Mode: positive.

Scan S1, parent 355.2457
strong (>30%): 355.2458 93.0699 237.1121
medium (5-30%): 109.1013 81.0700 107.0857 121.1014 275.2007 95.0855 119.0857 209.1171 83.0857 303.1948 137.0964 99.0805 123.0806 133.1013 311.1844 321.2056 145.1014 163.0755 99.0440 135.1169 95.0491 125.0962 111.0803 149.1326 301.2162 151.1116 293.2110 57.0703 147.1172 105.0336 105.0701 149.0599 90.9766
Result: Tentative composition C18H36NaO5+. Another ion of the same compound would help confirm this. Observed at 4.6 min.
Peaks:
m/z 57.0703 C4H9+
m/z 81.0700 C6H9+
m/z 83.0857 C6H11+
m/z 93.0699 C7H9+
m/z 95.0491 C6H7O+
m/z 95.0855 C7H11+
m/z 99.0440 C5H7O2+
m/z 99.0805 C6H11O+
m/z 105.0336 C7H5O+
m/z 105.0701 C8H9+
m/z 107.0857 C8H11+
m/z 109.1013 C8H13+
m/z 111.0803 C7H11O+
m/z 119.0857 C9H11+
m/z 121.1014 C9H13+
m/z 123.0806 C8H11O+
m/z 125.0962 C8H13O+
m/z 133.1013 C10H13+
m/z 135.1169 C10H15+
m/z 137.0964 C9H13O+
m/z 145.1014 C11H13+
m/z 147.1172 C11H15+
m/z 149.1326 C11H17+
m/z 151.1116 C10H15O+
m/z 355.2458 C18H36NaO5+ (precursor)

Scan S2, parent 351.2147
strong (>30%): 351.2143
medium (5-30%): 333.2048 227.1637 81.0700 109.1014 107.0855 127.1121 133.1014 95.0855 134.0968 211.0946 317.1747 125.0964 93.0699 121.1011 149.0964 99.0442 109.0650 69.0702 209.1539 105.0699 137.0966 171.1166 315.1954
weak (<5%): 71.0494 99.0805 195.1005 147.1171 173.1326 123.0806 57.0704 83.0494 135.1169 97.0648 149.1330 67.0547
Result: Tentative composition C18H32NaO5+. Another ion of the same compound would help confirm this. Observed at 4.7 min.
Peaks:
m/z 57.0704 C4H9+
m/z 67.0547 C5H7+
m/z 69.0702 C5H9+
m/z 71.0494 C4H7O+
m/z 81.0700 C6H9+
m/z 83.0494 C5H7O+
m/z 93.0699 C7H9+
m/z 95.0855 C7H11+
m/z 97.0648 C6H9O+
m/z 99.0442 C5H7O2+
m/z 99.0805 C6H11O+
m/z 105.0699 C8H9+
m/z 107.0855 C8H11+
m/z 109.0650 C7H9O+
m/z 109.1014 C8H13+
m/z 121.1011 C9H13+
m/z 123.0806 C8H11O+
m/z 125.0964 C8H13O+
m/z 127.1121 C8H15O+
m/z 133.1014 C10H13+
m/z 135.1169 C10H15+
m/z 137.0966 C9H13O+
m/z 147.1171 C11H15+
m/z 149.0964 C10H13O+
m/z 149.1330 C11H17+
m/z 171.1166 C13H15+
m/z 173.1326 C13H17+
m/z 209.1539 C13H21O2+
m/z 211.0946 C9H16NaO4+
m/z 227.1637 C13H23O3+
m/z 333.2048 C18H30NaO4+ (loss of H2O)
m/z 351.2143 C18H32NaO5+ (precursor)

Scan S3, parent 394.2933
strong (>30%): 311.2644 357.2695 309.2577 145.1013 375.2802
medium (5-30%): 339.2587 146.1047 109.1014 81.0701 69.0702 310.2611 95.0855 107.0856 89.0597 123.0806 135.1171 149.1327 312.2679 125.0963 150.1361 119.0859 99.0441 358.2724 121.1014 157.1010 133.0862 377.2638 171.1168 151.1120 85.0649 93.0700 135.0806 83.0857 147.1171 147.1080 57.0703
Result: Fragments with one fitting formula: 171.1168 C13H15+, 157.1010 C12H13+, 151.1120 C10H15O+, 149.1327 C11H17+, 147.1171 C11H15+, 145.1013 C11H13+, 135.1171 C10H15+, 135.0806 C9H11O+, 133.0862 C6H13O3+, 125.0963 C8H13O+, 123.0806 C8H11O+, 121.1014 C9H13+, 119.0859 C9H11+, 109.1014 C8H13+, 107.0856 C8H11+, 99.0441 C5H7O2+, 95.0855 C7H11+, 93.0700 C7H9+, 89.0597 C4H9O2+, 85.0649 C5H9O+, 83.0857 C6H11+, 81.0701 C6H9+, 69.0702 C5H9+, 57.0703 C4H9+. Possible markers: 89.0597 (polyethylene glycol unit). Observed at 4.7 min.

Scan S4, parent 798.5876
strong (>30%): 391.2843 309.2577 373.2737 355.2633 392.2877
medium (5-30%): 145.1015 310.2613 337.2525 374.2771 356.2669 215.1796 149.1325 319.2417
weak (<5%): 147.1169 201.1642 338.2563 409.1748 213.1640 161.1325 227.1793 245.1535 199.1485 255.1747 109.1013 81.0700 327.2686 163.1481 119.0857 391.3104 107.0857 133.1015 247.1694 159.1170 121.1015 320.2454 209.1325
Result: [2M+NH4]+ of C24H38O4; probably 12-Ketolithocholic acid, CC(CCC(=O)O)C1CCC2C3CCC4CC(O)CCC4(C)C3CC(=O)C12C or a near isomer. Likely class: Steroids and steroid derivatives. Another ion of the same compound would help confirm this. Observed at 4.7 min.
Peaks:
m/z 145.1015 C11H13+
m/z 147.1169 C11H15+
m/z 149.1325 C11H17+
m/z 215.1796 C16H23+
m/z 309.2577 C23H33+
m/z 319.2417 C24H31+
m/z 337.2525 C24H33O+
m/z 355.2633 C24H35O2+
m/z 373.2737 C24H37O3+
m/z 391.2843 C24H39O4+

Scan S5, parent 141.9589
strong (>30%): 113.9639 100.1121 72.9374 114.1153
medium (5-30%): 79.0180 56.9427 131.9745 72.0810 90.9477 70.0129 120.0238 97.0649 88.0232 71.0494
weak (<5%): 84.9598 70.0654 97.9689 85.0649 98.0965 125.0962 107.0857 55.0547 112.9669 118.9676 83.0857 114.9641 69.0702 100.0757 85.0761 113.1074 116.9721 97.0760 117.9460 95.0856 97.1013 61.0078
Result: Reads as iron adduct ion (FeC3H4NO2+). Observed at 4.6 min.

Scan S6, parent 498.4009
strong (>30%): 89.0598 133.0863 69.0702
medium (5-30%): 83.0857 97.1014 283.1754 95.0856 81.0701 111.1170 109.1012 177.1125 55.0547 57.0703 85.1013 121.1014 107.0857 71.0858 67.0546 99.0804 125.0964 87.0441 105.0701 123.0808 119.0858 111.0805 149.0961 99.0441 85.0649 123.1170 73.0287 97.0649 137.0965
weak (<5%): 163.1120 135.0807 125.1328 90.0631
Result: Likely formula C25H52O8 ([M+NH4]+, ion C25H56NO8+). Likely class: Organooxygen compounds. Observed at 4.6 min.
Peaks:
m/z 55.0547 C4H7+
m/z 57.0703 C4H9+
m/z 67.0546 C5H7+
m/z 69.0702 C5H9+
m/z 71.0858 C5H11+
m/z 73.0287 C3H5O2+
m/z 81.0701 C6H9+
m/z 83.0857 C6H11+
m/z 85.0649 C5H9O+
m/z 85.1013 C6H13+
m/z 87.0441 C4H7O2+
m/z 89.0598 C4H9O2+
m/z 95.0856 C7H11+
m/z 97.0649 C6H9O+
m/z 97.1014 C7H13+
m/z 99.0441 C5H7O2+
m/z 99.0804 C6H11O+
m/z 105.0701 C8H9+
m/z 107.0857 C8H11+
m/z 109.1012 C8H13+
m/z 111.0805 C7H11O+
m/z 111.1170 C8H15+
m/z 119.0858 C9H11+
m/z 121.1014 C9H13+
m/z 123.0808 C8H11O+
m/z 123.1170 C9H15+
m/z 125.0964 C8H13O+
m/z 125.1328 C9H17+
m/z 133.0863 C6H13O3+
m/z 135.0807 C9H11O+
m/z 137.0965 C9H13O+
m/z 149.0961 C10H13O+
m/z 163.1120 C11H15O+
m/z 177.1125 C8H17O4+
m/z 283.1754 C12H27O7+
Ranked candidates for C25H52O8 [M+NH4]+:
CCCCCCCCCCCOCCOCCOCCOCCOCCOCCOCCO 10%
CCCCCCCCCC(C)OCCOCCOCCOCCOCCOCCOCCO (in silico) 3%
none of these 87%

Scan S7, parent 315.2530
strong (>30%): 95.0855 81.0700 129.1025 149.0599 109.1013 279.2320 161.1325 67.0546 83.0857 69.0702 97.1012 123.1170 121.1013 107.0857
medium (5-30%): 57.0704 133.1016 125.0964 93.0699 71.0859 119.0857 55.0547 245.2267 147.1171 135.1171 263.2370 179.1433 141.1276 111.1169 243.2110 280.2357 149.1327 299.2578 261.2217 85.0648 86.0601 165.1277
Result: Neutral losses: 2 H2O to 279.2320, 3 H2O to 261.2217. Fragments with one fitting formula: 141.1276 C9H17O+, 125.0964 C8H13O+, 123.1170 C9H15+, 111.1169 C8H15+, 109.1013 C8H13+, 107.0857 C8H11+, 97.1012 C7H13+, 95.0855 C7H11+, 93.0699 C7H9+, 86.0601 C4H8NO+, 85.0648 C5H9O+, 83.0857 C6H11+, 81.0700 C6H9+, 71.0859 C5H11+, 69.0702 C5H9+, 67.0546 C5H7+, 57.0704 C4H9+, 55.0547 C4H7+. Observed at 4.7 min.

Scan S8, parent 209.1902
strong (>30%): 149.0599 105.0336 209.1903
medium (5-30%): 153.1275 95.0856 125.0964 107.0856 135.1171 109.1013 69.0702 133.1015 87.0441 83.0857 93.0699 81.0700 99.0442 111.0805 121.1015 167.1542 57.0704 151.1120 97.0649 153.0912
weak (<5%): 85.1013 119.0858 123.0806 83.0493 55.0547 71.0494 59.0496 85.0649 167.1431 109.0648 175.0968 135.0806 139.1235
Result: Ion formula C14H25O+; adduct and structure open. Observed at 4.7 min.

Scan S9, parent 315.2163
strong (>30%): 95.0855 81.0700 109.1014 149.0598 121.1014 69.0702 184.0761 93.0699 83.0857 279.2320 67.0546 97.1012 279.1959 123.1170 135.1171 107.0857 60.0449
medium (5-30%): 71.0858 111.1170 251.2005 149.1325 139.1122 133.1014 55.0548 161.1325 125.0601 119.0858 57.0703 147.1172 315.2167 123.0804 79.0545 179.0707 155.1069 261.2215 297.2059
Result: Neutral losses: H2O to 297.2059, 2 H2O to 279.1959, CH2O2 + H2O to 251.2005. Fragments with one fitting formula: 155.1069 C9H15O2+, 149.1325 C11H17+, 147.1172 C11H15+, 139.1122 C9H15O+, 135.1171 C10H15+, 133.1014 C10H13+, 125.0601 C7H9O2+, 123.1170 C9H15+, 123.0804 C8H11O+, 121.1014 C9H13+, 119.0858 C9H11+, 111.1170 C8H15+, 109.1014 C8H13+, 107.0857 C8H11+, 97.1012 C7H13+, 95.0855 C7H11+, 93.0699 C7H9+, 83.0857 C6H11+, 81.0700 C6H9+, 79.0545 C6H7+, 71.0858 C5H11+, 69.0702 C5H9+, 67.0546 C5H7+, 60.0449 C2H6NO+, 57.0703 C4H9+, 55.0548 C4H7+. Observed at 4.6 min.

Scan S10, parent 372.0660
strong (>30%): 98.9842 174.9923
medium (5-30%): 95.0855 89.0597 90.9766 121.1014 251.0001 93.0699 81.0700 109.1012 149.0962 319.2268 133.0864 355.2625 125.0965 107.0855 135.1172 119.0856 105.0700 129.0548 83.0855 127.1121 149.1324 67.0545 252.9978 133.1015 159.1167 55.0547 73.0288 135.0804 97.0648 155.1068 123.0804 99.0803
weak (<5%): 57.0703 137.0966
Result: Reads as inorganic or metal-containing ion. A better scan would help confirm this. Observed at 4.6 min.

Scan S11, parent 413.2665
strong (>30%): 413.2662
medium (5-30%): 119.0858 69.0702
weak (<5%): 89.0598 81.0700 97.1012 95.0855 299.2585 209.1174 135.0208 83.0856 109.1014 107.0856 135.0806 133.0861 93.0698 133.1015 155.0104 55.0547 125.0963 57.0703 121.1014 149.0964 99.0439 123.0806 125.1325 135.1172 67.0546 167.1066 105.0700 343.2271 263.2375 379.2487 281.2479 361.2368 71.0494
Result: Likely formula C24H38O4 ([M+Na]+, ion C24H38NaO4+). A better scan would help confirm this. Observed at 4.5 min.
Peaks:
m/z 55.0547 C4H7+
m/z 57.0703 C4H9+
m/z 67.0546 C5H7+
m/z 69.0702 C5H9+
m/z 71.0494 C4H7O+
m/z 81.0700 C6H9+
m/z 83.0856 C6H11+
m/z 93.0698 C7H9+
m/z 95.0855 C7H11+
m/z 97.1012 C7H13+
m/z 99.0439 C5H7O2+
m/z 105.0700 C8H9+
m/z 107.0856 C8H11+
m/z 109.1014 C8H13+
m/z 119.0858 C9H11+
m/z 121.1014 C9H13+
m/z 123.0806 C8H11O+
m/z 125.0963 C8H13O+
m/z 125.1325 C9H17+
m/z 133.1015 C10H13+
m/z 135.0806 C9H11O+
m/z 135.1172 C10H15+
m/z 149.0964 C10H13O+
m/z 167.1066 C10H15O2+
m/z 209.1174 C12H17O3+
m/z 263.2375 C18H31O+
m/z 281.2479 C18H33O2+
m/z 299.2585 C18H35O3+
m/z 343.2271 C22H31O3+ (loss of C2H7NaO)
m/z 361.2368 C22H33O4+ (loss of C2H5Na)
m/z 413.2662 C24H38NaO4+ (precursor)
Ranked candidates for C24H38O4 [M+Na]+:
antroquinonol, COC1=C(OC)C(O)C(CC=C(C)CCC=C(C)CCC=C(C)C)C(C)C1=O 6%
CCCC=CC=CC=CCCCCCCCC1(C)CC2(C)OC(=O)CC2OO1 4%
none of these 90%

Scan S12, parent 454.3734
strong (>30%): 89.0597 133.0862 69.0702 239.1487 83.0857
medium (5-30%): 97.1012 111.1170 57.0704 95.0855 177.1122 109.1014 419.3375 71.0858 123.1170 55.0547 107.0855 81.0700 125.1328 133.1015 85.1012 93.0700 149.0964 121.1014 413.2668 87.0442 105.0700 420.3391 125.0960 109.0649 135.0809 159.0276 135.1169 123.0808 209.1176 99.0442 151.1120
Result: Likely formula C23H48O7 ([M+NH4]+, ion C23H52NO7+). Observed at 4.5 min.
Peaks:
m/z 55.0547 C4H7+
m/z 57.0704 C4H9+
m/z 69.0702 C5H9+
m/z 71.0858 C5H11+
m/z 81.0700 C6H9+
m/z 83.0857 C6H11+
m/z 85.1012 C6H13+
m/z 87.0442 C4H7O2+
m/z 89.0597 C4H9O2+
m/z 93.0700 C7H9+
m/z 95.0855 C7H11+
m/z 97.1012 C7H13+
m/z 99.0442 C5H7O2+
m/z 105.0700 C8H9+
m/z 107.0855 C8H11+
m/z 109.0649 C7H9O+
m/z 109.1014 C8H13+
m/z 111.1170 C8H15+
m/z 121.1014 C9H13+
m/z 123.0808 C8H11O+
m/z 123.1170 C9H15+
m/z 125.0960 C8H13O+
m/z 125.1328 C9H17+
m/z 133.0862 C6H13O3+
m/z 133.1015 C10H13+
m/z 135.0809 C9H11O+
m/z 135.1169 C10H15+
m/z 149.0964 C10H13O+
m/z 151.1120 C10H15O+
m/z 177.1122 C8H17O4+
m/z 209.1176 C12H17O3+
m/z 239.1487 C10H23O6+
m/z 419.3375 C23H47O6+ (loss of H2O + NH3)

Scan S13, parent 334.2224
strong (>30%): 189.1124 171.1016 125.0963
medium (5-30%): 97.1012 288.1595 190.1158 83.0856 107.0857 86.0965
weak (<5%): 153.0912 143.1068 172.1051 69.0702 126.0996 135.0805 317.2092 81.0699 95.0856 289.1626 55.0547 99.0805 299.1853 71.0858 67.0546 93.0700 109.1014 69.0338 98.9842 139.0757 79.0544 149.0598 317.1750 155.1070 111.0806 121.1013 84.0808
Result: Likely formula C16H28O6 ([M+NH4]+, ion C16H32NO6+). Observed at 4.6 min.
Peaks:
m/z 69.0702 C5H9+
m/z 83.0856 C6H11+
m/z 97.1012 C7H13+
m/z 107.0857 C8H11+
m/z 125.0963 C8H13O+
m/z 143.1068 C8H15O2+
m/z 153.0912 C9H13O2+
m/z 171.1016 C9H15O3+
m/z 189.1124 C9H17O4+
Ranked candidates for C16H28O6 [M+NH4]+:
9-(hexanoyloxymethoxy)-9-oxononanoic acid, CCCCCC(=O)OCOC(=O)CCCCCCCC(=O)O 29%
none of these 71%

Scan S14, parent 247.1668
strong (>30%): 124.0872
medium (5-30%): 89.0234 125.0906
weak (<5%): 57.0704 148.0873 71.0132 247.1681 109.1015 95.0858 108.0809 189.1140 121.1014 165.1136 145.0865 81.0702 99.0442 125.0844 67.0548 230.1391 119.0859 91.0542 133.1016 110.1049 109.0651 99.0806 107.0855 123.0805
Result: Tentative composition C12H19N6+. The call may need more than this one scan. Observed at 4.6 min.
Peaks:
m/z 57.0704 C4H9+
m/z 124.0872 C6H10N3+
m/z 247.1681 C12H19N6+ (precursor)

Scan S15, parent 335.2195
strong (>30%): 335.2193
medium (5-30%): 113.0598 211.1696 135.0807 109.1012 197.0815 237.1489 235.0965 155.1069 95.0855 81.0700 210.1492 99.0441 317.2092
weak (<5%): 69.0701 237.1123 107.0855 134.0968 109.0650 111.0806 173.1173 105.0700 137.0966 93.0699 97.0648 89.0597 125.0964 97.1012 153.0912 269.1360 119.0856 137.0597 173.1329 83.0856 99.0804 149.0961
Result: Tentative composition C18H32NaO4+. Observed at 4.5 min.
Peaks:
m/z 69.0701 C5H9+
m/z 81.0700 C6H9+
m/z 83.0856 C6H11+
m/z 93.0699 C7H9+
m/z 95.0855 C7H11+
m/z 97.0648 C6H9O+
m/z 97.1012 C7H13+
m/z 99.0441 C5H7O2+
m/z 99.0804 C6H11O+
m/z 105.0700 C8H9+
m/z 107.0855 C8H11+
m/z 109.0650 C7H9O+
m/z 109.1012 C8H13+
m/z 111.0806 C7H11O+
m/z 113.0598 C6H9O2+
m/z 119.0856 C9H11+
m/z 125.0964 C8H13O+
m/z 135.0807 C9H11O+
m/z 137.0597 C8H9O2+
m/z 137.0966 C9H13O+
m/z 149.0961 C10H13O+
m/z 153.0912 C9H13O2+
m/z 155.1069 C9H15O2+
m/z 173.1173 C9H17O3+
m/z 173.1329 C13H17+
m/z 211.1696 C13H23O2+
m/z 237.1489 C14H21O3+ (loss of C4H11NaO)
m/z 317.2092 C18H30NaO3+ (loss of H2O)
m/z 335.2193 C18H32NaO4+ (precursor)

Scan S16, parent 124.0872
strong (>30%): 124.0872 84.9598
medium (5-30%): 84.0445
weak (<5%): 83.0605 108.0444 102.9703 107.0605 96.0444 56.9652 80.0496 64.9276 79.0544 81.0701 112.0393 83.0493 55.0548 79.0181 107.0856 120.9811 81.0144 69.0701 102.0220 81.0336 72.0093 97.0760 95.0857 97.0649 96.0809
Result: Tentative composition C6H10N3+. The call may need more than this one scan. Observed at 4.5 min.

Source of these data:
Organism: Homo sapiens
Instrument: Q Exactive
Study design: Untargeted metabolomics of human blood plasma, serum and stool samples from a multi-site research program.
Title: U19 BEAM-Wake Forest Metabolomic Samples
Tags: Serum, Plasma, Fecal
Repository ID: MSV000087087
